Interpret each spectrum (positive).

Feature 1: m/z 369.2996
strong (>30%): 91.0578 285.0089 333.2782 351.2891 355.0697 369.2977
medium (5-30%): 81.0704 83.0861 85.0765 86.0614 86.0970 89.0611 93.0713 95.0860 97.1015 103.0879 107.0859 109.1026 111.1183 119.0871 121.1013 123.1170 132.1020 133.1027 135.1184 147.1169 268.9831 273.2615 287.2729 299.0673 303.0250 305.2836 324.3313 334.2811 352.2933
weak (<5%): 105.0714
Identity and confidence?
Losses from the precursor: CH2O2 + H2O to 305.2836. Small ions: 97.1015 C7H13+, 95.0860 C7H11+, 81.0704 C6H9+. Formula: undetermined. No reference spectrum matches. Retention 5.8 min.

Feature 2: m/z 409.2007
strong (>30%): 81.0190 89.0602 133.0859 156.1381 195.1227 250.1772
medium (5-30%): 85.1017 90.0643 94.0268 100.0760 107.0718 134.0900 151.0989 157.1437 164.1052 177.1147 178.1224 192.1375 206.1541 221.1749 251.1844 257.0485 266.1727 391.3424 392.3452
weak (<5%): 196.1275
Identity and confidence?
Best ion formula, uncertain: C25H29O5+. This spectrum alone may not be enough to confirm it. Retention 5.8 min.

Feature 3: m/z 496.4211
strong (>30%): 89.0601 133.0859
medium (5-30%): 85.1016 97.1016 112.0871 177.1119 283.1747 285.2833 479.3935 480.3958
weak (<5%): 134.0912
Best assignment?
Assigned ions: 97.1016 C7H13+, 85.1016 C6H13+. Tentatively 3,6,9,12,15,18-Hexaoxadotriacontan-1-ol, CCCCCCCCCCCCCCOCCOCCOCCOCCOCCOCCO or a related isomer (C26H54O7, [M+NH4]+). Class: Organooxygen compounds. Retention 5.8 min.
Structure candidates for C26H54O7 [M+NH4]+, most likely first: 3,6,9,12,15,18-Hexaoxadotriacontan-1-ol, CCCCCCCCCCCCCCOCCOCCOCCOCCOCCOCCO (0.58); none of these (0.42)

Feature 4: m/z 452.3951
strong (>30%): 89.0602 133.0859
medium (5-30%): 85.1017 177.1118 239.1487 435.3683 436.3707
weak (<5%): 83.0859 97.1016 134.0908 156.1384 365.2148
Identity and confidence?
Peaks explained: 435.3683 C24H51O6+, 239.1487 C10H23O6+, 156.1384 C9H18NO+, 97.1016 C7H13+, 85.1017 C6H13+, 83.0859 C6H11+. Tentatively CCCCCCCCCCCCCCOCCOCCOCCOCCOCCO or a related isomer (C24H50O6, [M+NH4]+). Class: Organooxygen compounds. Retention 5.8 min.
Structure candidates for C24H50O6 [M+NH4]+, most likely first: CCCCCCCCCCCCCCOCCOCCOCCOCCOCCO (0.55); none of these (0.45)

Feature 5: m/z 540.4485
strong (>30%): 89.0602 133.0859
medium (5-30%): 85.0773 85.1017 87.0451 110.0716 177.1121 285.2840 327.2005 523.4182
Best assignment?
Fragments: 87.0451 C4H7O2+, 85.1017 C6H13+. Tentatively CCCCCCCCCCCCCCOCCOCCOCCOCCOCCOCCOCCO or a related isomer (C28H58O8, [M+NH4]+). Class: Organooxygen compounds. Retention 5.8 min.
Structure candidates for C28H58O8 [M+NH4]+, most likely first: CCCCCCCCCCCCCCOCCOCCOCCOCCOCCOCCOCCO (0.52); none of these (0.48)

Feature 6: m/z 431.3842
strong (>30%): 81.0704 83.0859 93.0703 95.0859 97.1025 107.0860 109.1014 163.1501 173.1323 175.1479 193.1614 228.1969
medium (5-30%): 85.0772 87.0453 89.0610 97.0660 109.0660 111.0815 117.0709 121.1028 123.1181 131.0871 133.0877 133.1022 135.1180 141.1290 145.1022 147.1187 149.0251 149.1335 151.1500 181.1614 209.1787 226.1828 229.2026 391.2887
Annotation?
Small ions: 107.0860 C8H11+, 95.0859 C7H11+, 81.0704 C6H9+. Formula: undetermined. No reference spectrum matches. Retention 5.8 min.

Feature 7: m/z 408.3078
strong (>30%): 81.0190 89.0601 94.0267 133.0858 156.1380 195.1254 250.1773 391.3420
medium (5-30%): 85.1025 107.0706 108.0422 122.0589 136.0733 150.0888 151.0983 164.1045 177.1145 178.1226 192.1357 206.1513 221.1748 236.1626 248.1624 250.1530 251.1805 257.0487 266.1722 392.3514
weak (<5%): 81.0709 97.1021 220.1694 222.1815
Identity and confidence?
Fragments: 156.1380 C9H18NO+, 94.0267 C3H5NNaO+, 81.0190 CH5O4+. Best ion formula, uncertain: C22H43NNaO4+. Retention 5.8 min.

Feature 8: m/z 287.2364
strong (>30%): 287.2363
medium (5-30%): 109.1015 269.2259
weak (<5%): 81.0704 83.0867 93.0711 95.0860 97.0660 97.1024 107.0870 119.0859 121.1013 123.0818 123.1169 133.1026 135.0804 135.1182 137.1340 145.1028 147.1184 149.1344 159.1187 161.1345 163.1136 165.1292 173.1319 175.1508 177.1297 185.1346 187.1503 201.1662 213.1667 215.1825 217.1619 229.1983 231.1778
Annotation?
Losses from the precursor: H2O to 269.2259. Ion formula C20H31O+; adduct and structure open. This scan alone may not settle the call. Retention 5.8 min.

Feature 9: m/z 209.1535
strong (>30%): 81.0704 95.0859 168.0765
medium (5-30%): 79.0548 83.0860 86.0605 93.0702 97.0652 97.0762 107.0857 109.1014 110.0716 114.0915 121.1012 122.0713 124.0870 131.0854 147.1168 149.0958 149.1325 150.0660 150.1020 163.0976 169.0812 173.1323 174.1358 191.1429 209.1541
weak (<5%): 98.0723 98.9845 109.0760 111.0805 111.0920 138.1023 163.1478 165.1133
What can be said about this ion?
Losses from the precursor: H2O to 191.1429, 2 H2O to 173.1323. Fragment formulas: 173.1323 C13H17+, 107.0857 C8H11+, 95.0859 C7H11+, 81.0704 C6H9+. Ion formula C13H21O2+; adduct and structure open. Retention 5.8 min.

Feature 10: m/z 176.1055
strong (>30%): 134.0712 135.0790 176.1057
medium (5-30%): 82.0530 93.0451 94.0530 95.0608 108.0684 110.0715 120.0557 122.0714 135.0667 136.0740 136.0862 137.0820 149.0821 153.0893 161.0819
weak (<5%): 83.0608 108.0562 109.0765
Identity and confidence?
Small ions: 135.0667 C6H7N4+, 134.0712 C7H8N3+, 110.0715 C5H8N3+. Formula: undetermined. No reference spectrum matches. Retention 5.8 min.

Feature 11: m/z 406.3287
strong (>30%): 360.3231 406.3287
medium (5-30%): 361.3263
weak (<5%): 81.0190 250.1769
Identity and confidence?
Ion formula C23H45NNaO3+; adduct and structure open. Another ion of the same compound would help confirm this. Retention 5.9 min.

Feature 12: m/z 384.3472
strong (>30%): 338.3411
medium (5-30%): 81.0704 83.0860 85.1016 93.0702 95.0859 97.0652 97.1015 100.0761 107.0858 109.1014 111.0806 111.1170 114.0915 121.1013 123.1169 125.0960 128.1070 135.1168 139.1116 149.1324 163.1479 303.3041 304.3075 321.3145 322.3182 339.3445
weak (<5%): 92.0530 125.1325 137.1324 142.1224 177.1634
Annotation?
Likely formula C23H45NO3 ([M+H]+, ion C23H46NO3+). Retention 5.9 min.

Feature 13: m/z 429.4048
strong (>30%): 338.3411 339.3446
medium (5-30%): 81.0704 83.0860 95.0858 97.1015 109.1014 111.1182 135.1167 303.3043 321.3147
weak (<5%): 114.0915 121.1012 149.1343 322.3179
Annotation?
Small ions: 97.1015 C7H13+, 95.0858 C7H11+, 83.0860 C6H11+. Formula: undetermined. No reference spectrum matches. Retention 5.9 min.

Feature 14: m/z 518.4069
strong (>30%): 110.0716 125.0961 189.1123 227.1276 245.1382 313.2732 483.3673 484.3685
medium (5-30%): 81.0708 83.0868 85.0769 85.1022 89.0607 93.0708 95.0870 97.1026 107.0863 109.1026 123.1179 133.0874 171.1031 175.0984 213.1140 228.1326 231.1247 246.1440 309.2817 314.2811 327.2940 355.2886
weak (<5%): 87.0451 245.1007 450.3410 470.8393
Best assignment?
Ion formula C28H56NO7+; adduct and structure open. Retention 5.9 min.

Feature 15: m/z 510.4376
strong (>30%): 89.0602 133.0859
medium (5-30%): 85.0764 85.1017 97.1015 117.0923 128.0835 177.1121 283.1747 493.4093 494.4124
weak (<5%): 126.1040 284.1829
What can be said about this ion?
Fragment formulas: 97.1015 C7H13+, 85.1017 C6H13+. Tentatively CCCCCCCCCCCCCCCOCCOCCOCCOCCOCCOCCO or a related isomer (C27H56O7, [M+NH4]+). Class: Organooxygen compounds. Retention 5.9 min.
Structure candidates for C27H56O7 [M+NH4]+, most likely first: CCCCCCCCCCCCCCCOCCOCCOCCOCCOCCOCCO (0.51); none of these (0.49)

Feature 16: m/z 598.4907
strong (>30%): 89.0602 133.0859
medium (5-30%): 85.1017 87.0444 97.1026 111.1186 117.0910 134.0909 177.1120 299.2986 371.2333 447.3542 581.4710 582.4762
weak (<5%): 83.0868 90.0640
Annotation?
Tentatively CCCCCCCCCCCCCCCOCCOCCOCCOCCOCCOCCOCCOCCO or a related isomer (C31H64O9, [M+NH4]+). Class: Organooxygen compounds. Retention 5.9 min.
Structure candidates for C31H64O9 [M+NH4]+, most likely first: CCCCCCCCCCCCCCCOCCOCCOCCOCCOCCOCCOCCOCCO (0.67); none of these (0.33)

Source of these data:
Acquired on: Q Exactive
Run type: blank
Study: MS Group 4 Person 4.1 through 4.4
